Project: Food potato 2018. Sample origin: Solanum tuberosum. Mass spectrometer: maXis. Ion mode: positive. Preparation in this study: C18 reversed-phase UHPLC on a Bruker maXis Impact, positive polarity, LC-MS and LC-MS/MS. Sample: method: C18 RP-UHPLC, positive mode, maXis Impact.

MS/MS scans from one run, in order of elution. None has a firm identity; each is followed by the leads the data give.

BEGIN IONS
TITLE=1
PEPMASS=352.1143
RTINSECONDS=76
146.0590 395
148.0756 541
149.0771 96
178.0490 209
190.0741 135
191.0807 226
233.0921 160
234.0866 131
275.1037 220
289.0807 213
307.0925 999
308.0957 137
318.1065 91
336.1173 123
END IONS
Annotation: Neutral losses: CH3NO to 307.0925. Tentative formulas, best first: C15H18N3O7+ (score 0.58, explains 92%). Top candidate: [M+H]+ of C15H17N3O7. Under C15H18N3O7+: main product ions: 307.0925 C14H15N2O6+, 289.0807 C14H13N2O5+, 275.1037 C14H15N2O4+, 234.0866 C11H12N3O3+, 233.0921 C12H13N2O3+, 191.0807 C10H11N2O2+, 178.0490 C9H8NO3+, 148.0756 C9H10NO+, 146.0590 C9H8NO+.

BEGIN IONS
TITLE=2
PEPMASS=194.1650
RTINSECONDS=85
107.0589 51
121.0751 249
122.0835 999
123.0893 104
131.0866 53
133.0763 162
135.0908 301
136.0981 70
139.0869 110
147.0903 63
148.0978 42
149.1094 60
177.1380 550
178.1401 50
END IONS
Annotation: Likely formula C11H19N3 ([M+H]+, ion C11H20N3+). Class: Diazines. Estimated probability 0.86.
Peaks:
  177.1380: C11H17N2+ loss of NH3
  135.0908: C8H11N2+ loss of C3H9N
  122.0835: C7H10N2+•
  121.0751: C7H9N2+ loss of C4H11N

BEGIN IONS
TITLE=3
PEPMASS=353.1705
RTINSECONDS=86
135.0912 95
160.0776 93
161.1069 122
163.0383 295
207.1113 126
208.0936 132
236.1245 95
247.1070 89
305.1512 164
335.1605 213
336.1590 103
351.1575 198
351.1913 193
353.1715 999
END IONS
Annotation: Neutral losses: H2O to 335.1605, C6H10O4 to 207.1113. By mass alone: 161.1069 C10H13N2+, 135.0912 C8H11N2+.

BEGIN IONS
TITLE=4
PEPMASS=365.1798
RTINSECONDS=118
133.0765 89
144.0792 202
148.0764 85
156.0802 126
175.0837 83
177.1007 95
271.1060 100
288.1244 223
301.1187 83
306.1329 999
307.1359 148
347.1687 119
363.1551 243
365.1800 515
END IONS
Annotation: Neutral losses: H2O to 347.1687. By mass alone: 156.0802 C11H10N+.

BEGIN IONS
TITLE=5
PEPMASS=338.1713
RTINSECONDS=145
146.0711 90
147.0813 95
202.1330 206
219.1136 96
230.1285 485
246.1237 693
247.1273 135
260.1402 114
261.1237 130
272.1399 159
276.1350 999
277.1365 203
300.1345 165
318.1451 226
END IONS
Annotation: Likely formula C16H23N3O5 ([M+H]+, ion C16H24N3O5+).

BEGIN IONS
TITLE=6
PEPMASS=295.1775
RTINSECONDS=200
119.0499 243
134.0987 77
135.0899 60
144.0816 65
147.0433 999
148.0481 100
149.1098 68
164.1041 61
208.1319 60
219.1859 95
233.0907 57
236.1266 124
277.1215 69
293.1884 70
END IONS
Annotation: By mass alone: 144.0816 C10H10N+. Tentative formulas, best first: C14H23N4O3+ (score 0.13, explains 55%).

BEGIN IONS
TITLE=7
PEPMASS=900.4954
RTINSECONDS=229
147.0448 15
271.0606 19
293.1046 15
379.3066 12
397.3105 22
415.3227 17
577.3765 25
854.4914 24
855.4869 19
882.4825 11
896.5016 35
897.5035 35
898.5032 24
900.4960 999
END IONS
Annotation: Neutral losses: H2O to 882.4825, CH2O2 to 854.4914.
